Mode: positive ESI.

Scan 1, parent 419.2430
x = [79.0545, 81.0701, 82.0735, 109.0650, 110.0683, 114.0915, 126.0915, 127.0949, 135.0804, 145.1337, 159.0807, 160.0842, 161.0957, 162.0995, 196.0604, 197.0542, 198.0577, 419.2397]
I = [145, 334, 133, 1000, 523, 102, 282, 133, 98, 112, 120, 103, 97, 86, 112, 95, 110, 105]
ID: Tentative composition C24H35O6+. Retention time: 8.7 min.

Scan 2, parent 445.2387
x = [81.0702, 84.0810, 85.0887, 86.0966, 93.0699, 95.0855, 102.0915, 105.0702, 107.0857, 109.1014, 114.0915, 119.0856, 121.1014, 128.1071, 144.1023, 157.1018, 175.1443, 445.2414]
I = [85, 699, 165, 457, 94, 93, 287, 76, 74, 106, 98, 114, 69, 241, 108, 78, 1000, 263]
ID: By mass alone: 144.1023 C7H14NO2+, 128.1071 C7H14NO+, 119.0856 C9H11+, 114.0915 C6H12NO+, 109.1014 C8H13+, 107.0857 C8H11+, 105.0702 C8H9+, 102.0915 C5H12NO+, 95.0855 C7H11+, 93.0699 C7H9+, 86.0966 C5H12N+, 84.0810 C5H10N+, 81.0702 C6H9+. Commonly read as 86.0966 (leucine or isoleucine immonium), 84.0810 (lysine or pipecolate immonium), though other structures fit. No formula scored well. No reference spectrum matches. Retention time: 9.0 min.

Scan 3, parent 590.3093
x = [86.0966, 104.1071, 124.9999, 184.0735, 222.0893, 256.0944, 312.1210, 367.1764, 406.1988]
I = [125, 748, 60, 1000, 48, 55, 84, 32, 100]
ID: Tentative composition C28H49NO10P+. Retention time: 9.3 min.
Peak assignments: 406.1988 = C18H33NO7P+ (C10H16O3 lost) | 312.1210 = C11H23NO7P+ | 256.0944 = C8H19NO6P+ | 222.0893 = C8H17NO4P+ | 184.0735 = C5H15NO4P+ | 124.9999 = C2H6O4P+ | 104.1071 = C5H14NO+ | 86.0966 = C5H12N+

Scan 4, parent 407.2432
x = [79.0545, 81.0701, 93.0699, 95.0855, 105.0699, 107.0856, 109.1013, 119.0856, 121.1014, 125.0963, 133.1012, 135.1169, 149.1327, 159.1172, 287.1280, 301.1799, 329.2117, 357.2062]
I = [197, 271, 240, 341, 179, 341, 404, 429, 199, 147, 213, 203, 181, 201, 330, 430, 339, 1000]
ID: Likely formula C23H34O6 ([M+H]+, ion C23H35O6+). Retention time: 9.8 min.
Peak assignments: 357.2062 = C22H29O4+ (CH6O2 lost) | 329.2117 = C21H29O3+ (C2H6O3 lost) | 301.1799 = C19H25O3+ (C4H10O3 lost) | 159.1172 = C12H15+ | 149.1327 = C11H17+ | 135.1169 = C10H15+ | 133.1012 = C10H13+ | 125.0963 = C8H13O+ | 119.0856 = C9H11+ | 109.1013 = C8H13+ | 107.0856 = C8H11+ | 105.0699 = C8H9+ | 95.0855 = C7H11+ | 93.0699 = C7H9+ | 81.0701 = C6H9+ | 79.0545 = C6H7+

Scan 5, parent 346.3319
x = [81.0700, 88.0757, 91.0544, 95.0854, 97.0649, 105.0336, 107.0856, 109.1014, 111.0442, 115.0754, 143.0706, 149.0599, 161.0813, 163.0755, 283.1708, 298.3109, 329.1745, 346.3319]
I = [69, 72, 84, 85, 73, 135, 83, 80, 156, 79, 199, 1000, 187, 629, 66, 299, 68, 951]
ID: Tentative composition C20H44NO3+. Retention time: 9.9 min.

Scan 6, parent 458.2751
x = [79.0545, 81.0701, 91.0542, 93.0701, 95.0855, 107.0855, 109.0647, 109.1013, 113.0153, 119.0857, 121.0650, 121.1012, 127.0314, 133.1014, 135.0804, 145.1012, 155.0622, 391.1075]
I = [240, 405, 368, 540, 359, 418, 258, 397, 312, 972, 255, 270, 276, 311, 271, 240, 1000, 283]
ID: Tentative composition C23H40NO8+. Another ion of the same compound would help confirm this. Retention time: 9.9 min.
Peak assignments: 145.1012 = C11H13+ | 135.0804 = C9H11O+ | 133.1014 = C10H13+ | 121.0650 = C8H9O+ | 119.0857 = C9H11+ | 109.1013 = C8H13+ | 109.0647 = C7H9O+ | 107.0855 = C8H11+ | 95.0855 = C7H11+ | 93.0701 = C7H9+ | 91.0542 = C7H7+ | 81.0701 = C6H9+ | 79.0545 = C6H7+

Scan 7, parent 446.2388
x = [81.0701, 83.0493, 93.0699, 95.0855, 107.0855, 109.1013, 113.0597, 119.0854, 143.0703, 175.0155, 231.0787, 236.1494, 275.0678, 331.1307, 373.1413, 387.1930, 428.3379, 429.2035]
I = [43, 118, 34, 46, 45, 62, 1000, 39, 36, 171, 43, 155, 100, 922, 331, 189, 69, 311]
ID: Tentative composition C21H36NO9+. Retention time: 9.9 min.

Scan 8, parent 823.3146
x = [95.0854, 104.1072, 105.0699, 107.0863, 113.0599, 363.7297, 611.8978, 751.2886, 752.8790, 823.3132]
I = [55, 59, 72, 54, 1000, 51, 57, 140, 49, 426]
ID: By mass alone: 113.0599 C6H9O2+, 105.0699 C8H9+, 104.1072 C5H14NO+, 95.0854 C7H11+. No formula scored well. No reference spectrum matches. Retention time: 10.1 min.

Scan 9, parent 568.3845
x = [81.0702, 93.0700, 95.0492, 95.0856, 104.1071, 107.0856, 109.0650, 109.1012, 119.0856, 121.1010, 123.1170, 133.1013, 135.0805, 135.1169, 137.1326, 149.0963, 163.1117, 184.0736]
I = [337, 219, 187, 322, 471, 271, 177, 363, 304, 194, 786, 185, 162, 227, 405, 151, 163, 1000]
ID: By mass alone: 163.1117 C11H15O+, 149.0963 C10H13O+, 137.1326 C10H17+, 135.1169 C10H15+, 135.0805 C9H11O+, 133.1013 C10H13+, 123.1170 C9H15+, 119.0856 C9H11+, 109.1012 C8H13+, 109.0650 C7H9O+, 107.0856 C8H11+, 104.1071 C5H14NO+, 95.0856 C7H11+, 95.0492 C6H7O+, 93.0700 C7H9+, 81.0702 C6H9+. Commonly read as 104.1071 (choline), though other structures fit. No formula scored well. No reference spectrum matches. Retention time: 10.1 min.

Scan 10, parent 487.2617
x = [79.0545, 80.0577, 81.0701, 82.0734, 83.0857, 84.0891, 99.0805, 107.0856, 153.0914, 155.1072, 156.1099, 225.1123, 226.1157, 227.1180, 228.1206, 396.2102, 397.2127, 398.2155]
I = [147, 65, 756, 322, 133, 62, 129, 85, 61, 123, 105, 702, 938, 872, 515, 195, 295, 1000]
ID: By mass alone: 155.1072 C9H15O2+, 153.0914 C9H13O2+, 107.0856 C8H11+, 99.0805 C6H11O+, 83.0857 C6H11+, 81.0701 C6H9+, 79.0545 C6H7+. No formula scored well. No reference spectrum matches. Retention time: 10.4 min.

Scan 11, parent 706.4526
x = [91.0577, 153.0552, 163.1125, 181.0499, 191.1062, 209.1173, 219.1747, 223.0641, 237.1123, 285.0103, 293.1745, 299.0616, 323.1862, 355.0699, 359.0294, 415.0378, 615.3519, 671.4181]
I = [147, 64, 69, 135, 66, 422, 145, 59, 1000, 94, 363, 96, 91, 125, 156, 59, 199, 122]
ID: Tentative composition C39H64NO10+. Retention time: 10.7 min.
Peak assignments: 323.1862 = C18H27O5+ | 293.1745 = C17H25O4+ | 237.1123 = C13H17O4+ | 219.1747 = C15H23O+ | 209.1173 = C12H17O3+ | 191.1062 = C12H15O2+ | 181.0499 = C9H9O4+ | 163.1125 = C11H15O+ | 153.0552 = C8H9O3+

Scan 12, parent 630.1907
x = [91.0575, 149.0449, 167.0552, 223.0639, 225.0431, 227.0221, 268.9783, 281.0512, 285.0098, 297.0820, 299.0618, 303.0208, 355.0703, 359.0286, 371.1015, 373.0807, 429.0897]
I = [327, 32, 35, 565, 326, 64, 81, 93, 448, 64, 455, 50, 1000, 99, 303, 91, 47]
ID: Reads as siloxane background ion. Retention time: 11.7 min.

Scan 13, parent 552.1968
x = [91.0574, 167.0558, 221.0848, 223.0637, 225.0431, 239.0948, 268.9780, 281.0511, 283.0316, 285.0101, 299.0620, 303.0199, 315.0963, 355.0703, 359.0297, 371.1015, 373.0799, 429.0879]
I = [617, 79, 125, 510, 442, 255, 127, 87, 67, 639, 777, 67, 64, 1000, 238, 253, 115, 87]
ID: Reads as siloxane background ion. Retention time: 11.9 min.

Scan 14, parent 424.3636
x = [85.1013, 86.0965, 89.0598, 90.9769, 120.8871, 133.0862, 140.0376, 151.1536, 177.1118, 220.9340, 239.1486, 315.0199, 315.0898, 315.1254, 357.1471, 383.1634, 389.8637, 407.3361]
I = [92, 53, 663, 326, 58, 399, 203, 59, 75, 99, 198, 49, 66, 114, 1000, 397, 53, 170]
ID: The ion is C22H50NO6+. Some main peaks are unassigned, so the spectrum may be mixed. Retention time: 13.0 min.

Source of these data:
Source given for the study: Ocean Environmental Samples
Acquired on: Q Exactive
Study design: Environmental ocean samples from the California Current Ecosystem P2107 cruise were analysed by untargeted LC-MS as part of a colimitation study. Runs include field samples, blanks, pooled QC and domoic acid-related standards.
Run details: method: Q Exactive
Dataset: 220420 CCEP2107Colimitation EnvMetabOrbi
